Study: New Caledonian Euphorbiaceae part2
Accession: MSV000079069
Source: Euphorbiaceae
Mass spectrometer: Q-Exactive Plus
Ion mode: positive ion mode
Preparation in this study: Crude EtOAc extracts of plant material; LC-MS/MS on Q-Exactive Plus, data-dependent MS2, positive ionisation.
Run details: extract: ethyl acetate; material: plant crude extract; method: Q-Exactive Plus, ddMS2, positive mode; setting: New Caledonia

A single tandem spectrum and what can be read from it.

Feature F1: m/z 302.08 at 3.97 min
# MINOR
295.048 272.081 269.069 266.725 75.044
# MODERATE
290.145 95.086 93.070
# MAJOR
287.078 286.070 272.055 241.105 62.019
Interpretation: Fragments with one fitting formula: 95.086 C7H11+, 93.070 C7H9+, 75.044 C3H7O2+.
